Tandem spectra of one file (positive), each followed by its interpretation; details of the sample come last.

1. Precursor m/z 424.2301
89.060 / 999 <C4H9O2+>
133.085 / 700
221.139 / 553 <C10H21O5+>
103.039 / 431 <C4H7O3+>
417.240 / 425
177.113 / 421 <C11H15NO+•>
188.101 / 357
166.089 / 277
217.107 / 264 <C10H17O5+>
144.076 / 240
173.079 / 227
254.149 / 227 <C14H22O4+•>
406.245 / 176
232.132 / 150 <C14H18NO2+>
191.093 / 145 <C11H13NO2+•>
124.081 / 123
87.042 / 119
403.714 / 106
417.733 / 100
177.090 / 89 <C11H13O2+>
210.110 / 87
80.056 / 78
121.090 / 78
239.127 / 78 <C13H19O4+>
277.090 / 78
186.101 / 76
134.098 / 74
195.091 / 74
Which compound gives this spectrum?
Ion formula probably C22H34NO7+. A better scan would help confirm this. Confidence 0.67. Eluted at 3.3 min.

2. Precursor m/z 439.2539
89.059 / 999 <C4H9O2+>
133.085 / 834 <C6H13O3+>
166.090 / 446
144.077 / 324
188.104 / 316
177.111 / 298 <C8H17O4+>
210.116 / 284
221.140 / 238
155.100 / 172
199.127 / 134
232.130 / 122
243.151 / 85
124.081 / 85
254.142 / 77
87.044 / 76 <C4H7O2+>
439.256 / 75 <precursor>
265.161 / 70
134.087 / 65
90.062 / 58
80.057 / 57
175.094 / 52
178.116 / 47
102.068 / 45
283.173 / 45
437.234 / 38
428.266 / 37
131.070 / 36
435.220 / 34
Identity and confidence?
Ion formula probably C20H39O10+. This ion alone may not settle the call. Confidence 0.58. Eluted at 3.3 min.

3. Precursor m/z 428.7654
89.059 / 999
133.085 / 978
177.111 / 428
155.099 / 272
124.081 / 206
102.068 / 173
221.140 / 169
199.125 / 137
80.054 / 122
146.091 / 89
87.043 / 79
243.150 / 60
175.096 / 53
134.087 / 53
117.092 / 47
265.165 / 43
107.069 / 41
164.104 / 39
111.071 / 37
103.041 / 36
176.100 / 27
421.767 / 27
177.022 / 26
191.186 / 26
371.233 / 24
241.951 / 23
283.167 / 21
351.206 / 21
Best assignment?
Low-mass fragments fit 146.091 C5H12N3O2+, 89.059 C4H9O2+, 87.043 C4H7O2+. Often a marker: 89.059 (polyethylene glycol unit); isomers are possible. Eluted at 3.3 min.

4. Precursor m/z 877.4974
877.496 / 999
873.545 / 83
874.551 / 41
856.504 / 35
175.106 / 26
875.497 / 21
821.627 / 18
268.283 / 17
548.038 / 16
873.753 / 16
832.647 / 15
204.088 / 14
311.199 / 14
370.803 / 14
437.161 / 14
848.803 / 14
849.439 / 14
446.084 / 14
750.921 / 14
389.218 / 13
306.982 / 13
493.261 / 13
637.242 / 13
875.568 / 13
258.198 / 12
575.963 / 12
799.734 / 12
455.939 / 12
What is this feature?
Ion formula probably C38H78NaO20+. This ion alone may not settle the call. Eluted at 3.3 min.

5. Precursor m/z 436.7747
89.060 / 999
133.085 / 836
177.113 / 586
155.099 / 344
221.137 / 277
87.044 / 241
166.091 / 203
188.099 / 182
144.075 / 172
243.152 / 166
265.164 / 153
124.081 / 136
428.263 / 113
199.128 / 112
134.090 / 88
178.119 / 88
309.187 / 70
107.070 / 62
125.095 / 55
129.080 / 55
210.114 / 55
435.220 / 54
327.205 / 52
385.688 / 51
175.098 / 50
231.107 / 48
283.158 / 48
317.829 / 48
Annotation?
Low-mass fragments fit 107.070 C4H11O3+, 89.060 C4H9O2+, 87.044 C4H7O2+. Often a marker: 89.060 (polyethylene glycol unit); isomers are possible. Eluted at 3.3 min.

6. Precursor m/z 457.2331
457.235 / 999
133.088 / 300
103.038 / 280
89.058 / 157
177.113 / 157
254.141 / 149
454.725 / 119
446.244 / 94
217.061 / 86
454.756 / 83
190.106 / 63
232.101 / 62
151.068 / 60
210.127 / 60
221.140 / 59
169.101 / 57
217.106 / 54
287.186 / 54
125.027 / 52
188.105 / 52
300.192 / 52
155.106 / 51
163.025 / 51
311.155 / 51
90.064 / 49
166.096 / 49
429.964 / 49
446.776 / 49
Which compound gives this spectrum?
Low-mass fragments fit 169.101 C13H13+, 103.038 C4H7O3+. Eluted at 3.3 min.

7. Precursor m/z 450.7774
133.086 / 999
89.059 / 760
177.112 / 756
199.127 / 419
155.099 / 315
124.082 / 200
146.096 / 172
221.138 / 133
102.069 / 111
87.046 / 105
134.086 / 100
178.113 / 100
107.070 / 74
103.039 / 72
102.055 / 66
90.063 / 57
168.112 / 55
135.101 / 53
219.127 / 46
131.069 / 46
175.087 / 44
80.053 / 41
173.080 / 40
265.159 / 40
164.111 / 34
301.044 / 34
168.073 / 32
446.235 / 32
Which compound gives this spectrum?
Low-mass fragments fit 146.096 C10H12N+, 135.101 C6H15O3+, 133.086 C6H13O3+, 107.070 C4H11O3+, 103.039 C4H7O3+, 102.055 C4H8NO2+, 89.059 C4H9O2+. Often a marker: 133.086 (polyethylene glycol unit), 89.059 (polyethylene glycol unit); isomers are possible. Eluted at 3.4 min.

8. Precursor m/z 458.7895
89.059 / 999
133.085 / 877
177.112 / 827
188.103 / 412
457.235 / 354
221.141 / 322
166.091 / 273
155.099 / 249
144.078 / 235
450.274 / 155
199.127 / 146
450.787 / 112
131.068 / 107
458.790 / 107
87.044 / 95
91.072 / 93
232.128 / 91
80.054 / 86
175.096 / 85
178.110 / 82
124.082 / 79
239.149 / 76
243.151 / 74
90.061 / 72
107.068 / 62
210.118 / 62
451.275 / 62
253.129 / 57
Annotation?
Low-mass fragments fit 89.059 C4H9O2+, 87.044 C4H7O2+. Often a marker: 89.059 (polyethylene glycol unit); isomers are possible. Eluted at 3.4 min.

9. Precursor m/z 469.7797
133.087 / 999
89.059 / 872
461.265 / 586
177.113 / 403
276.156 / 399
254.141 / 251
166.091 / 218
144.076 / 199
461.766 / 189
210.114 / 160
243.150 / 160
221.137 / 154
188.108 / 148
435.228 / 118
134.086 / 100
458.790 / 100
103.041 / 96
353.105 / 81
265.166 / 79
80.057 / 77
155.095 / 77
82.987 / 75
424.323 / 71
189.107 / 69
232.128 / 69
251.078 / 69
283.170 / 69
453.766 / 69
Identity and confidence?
Low-mass fragments fit 133.087 C6H13O3+, 89.059 C4H9O2+. Often a marker: 133.087 (polyethylene glycol unit), 89.059 (polyethylene glycol unit); isomers are possible. Eluted at 3.4 min.

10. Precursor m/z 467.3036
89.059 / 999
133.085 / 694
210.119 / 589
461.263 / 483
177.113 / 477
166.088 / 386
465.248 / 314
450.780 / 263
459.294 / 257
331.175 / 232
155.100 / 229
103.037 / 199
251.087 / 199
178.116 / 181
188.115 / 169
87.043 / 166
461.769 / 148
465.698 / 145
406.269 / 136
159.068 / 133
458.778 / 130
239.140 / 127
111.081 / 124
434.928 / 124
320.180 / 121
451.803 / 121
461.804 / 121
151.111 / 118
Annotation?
Ion formula probably C26H43O7+. A better scan would help confirm this. Some main peaks are unassigned, so the spectrum may be mixed. Eluted at 3.4 min.

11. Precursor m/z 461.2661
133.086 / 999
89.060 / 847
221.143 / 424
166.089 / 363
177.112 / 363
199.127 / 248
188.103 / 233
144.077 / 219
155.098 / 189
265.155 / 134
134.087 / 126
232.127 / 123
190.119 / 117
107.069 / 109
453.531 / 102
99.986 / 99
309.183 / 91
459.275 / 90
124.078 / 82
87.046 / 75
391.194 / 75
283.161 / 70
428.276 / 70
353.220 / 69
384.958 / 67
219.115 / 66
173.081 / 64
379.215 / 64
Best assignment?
Low-mass fragments fit 133.086 C6H13O3+, 107.069 C4H11O3+, 89.060 C4H9O2+. Often a marker: 133.086 (polyethylene glycol unit), 89.060 (polyethylene glycol unit); isomers are possible. Eluted at 3.4 min.

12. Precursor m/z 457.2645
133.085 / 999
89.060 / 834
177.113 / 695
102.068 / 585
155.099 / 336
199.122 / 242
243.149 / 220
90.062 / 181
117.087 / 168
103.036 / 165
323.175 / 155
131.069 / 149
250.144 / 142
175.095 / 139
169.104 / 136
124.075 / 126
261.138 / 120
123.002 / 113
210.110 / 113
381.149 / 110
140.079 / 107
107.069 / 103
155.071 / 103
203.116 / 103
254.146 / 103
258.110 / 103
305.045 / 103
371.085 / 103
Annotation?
Ion formula C20H41O11+; adduct and structure open. A better scan would help confirm this. Eluted at 3.4 min.

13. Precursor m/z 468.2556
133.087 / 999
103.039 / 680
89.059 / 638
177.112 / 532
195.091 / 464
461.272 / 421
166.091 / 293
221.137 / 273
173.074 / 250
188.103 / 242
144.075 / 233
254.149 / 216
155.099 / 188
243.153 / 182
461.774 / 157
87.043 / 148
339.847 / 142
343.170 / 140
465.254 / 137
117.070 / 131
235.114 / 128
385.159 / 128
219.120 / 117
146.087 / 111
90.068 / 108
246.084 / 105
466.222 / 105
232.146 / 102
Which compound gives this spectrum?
Low-mass fragments fit 133.087 C6H13O3+, 117.070 C9H9+, 103.039 C4H7O3+, 89.059 C4H9O2+. Often a marker: 133.087 (polyethylene glycol unit), 89.059 (polyethylene glycol unit); isomers are possible. Eluted at 3.4 min.

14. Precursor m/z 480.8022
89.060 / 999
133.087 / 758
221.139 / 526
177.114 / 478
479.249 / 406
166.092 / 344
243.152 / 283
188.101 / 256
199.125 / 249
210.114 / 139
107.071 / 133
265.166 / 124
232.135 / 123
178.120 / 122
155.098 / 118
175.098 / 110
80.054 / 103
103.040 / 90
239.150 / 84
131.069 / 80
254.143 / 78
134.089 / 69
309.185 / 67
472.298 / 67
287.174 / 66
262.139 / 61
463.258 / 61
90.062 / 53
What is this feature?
Low-mass fragments fit 133.087 C6H13O3+, 107.071 C4H11O3+, 89.060 C4H9O2+. Often a marker: 133.087 (polyethylene glycol unit), 89.060 (polyethylene glycol unit); isomers are possible. Eluted at 3.4 min.

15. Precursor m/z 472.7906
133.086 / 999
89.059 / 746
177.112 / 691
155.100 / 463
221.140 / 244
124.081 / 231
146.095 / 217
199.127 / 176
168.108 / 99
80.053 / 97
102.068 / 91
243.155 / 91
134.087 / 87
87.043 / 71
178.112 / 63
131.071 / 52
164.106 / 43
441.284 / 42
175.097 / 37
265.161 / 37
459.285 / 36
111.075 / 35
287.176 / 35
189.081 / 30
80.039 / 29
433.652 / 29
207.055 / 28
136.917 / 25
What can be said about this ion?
Low-mass fragments fit 146.095 C10H12N+, 131.071 C6H11O3+, 89.059 C4H9O2+, 87.043 C4H7O2+. Often a marker: 89.059 (polyethylene glycol unit); isomers are possible. Eluted at 3.4 min.

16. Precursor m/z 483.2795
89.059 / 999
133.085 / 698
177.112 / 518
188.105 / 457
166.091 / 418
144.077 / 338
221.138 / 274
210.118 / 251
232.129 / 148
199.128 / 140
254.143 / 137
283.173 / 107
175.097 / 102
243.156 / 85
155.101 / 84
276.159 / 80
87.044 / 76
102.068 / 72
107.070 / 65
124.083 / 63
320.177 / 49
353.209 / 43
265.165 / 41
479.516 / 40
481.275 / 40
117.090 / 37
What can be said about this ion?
Low-mass fragments fit 107.070 C4H11O3+, 89.059 C4H9O2+, 87.044 C4H7O2+. Often a marker: 89.059 (polyethylene glycol unit); isomers are possible. Eluted at 3.4 min.

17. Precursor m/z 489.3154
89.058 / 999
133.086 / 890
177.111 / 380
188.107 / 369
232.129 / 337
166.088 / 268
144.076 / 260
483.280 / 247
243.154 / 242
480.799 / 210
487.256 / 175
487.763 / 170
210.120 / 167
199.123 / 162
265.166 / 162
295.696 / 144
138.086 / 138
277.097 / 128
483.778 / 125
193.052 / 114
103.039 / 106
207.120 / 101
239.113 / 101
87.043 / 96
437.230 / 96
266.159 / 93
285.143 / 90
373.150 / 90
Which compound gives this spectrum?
Low-mass fragments fit 144.076 C5H10N3O2+, 133.086 C6H13O3+, 103.039 C4H7O3+, 87.043 C4H7O2+. Often a marker: 133.086 (polyethylene glycol unit); isomers are possible. Eluted at 3.4 min.

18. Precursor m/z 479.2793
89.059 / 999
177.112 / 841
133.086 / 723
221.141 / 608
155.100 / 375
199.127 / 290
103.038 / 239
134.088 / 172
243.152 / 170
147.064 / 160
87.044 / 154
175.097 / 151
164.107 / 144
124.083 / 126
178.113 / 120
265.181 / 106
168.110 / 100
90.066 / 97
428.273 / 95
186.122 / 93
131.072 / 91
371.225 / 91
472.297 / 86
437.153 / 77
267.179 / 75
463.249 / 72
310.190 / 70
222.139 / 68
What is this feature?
Low-mass fragments fit 164.107 C10H14NO+, 133.086 C6H13O3+, 103.038 C4H7O3+, 89.059 C4H9O2+, 87.044 C4H7O2+. Often a marker: 133.086 (polyethylene glycol unit), 89.059 (polyethylene glycol unit); isomers are possible. Eluted at 3.4 min.

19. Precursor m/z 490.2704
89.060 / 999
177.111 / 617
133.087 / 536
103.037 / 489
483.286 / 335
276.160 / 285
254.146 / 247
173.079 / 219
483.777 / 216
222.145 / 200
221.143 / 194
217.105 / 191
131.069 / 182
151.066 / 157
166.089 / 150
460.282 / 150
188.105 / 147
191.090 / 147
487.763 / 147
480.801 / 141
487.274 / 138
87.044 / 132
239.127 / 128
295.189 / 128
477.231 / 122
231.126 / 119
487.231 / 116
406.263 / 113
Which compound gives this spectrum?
Low-mass fragments fit 89.060 C4H9O2+, 87.044 C4H7O2+. Often a marker: 89.060 (polyethylene glycol unit); isomers are possible. Eluted at 3.4 min.

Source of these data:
Sample origin: Homo sapiens
Acquired on: maXis impact HD
Material: stool (fecal swab)
Method: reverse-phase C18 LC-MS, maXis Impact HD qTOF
Extract: 90% ethanol-water
Project: American Gut Phase 1 - Metabolomics
Keywords: human, stool, fecal, metabolome
MassIVE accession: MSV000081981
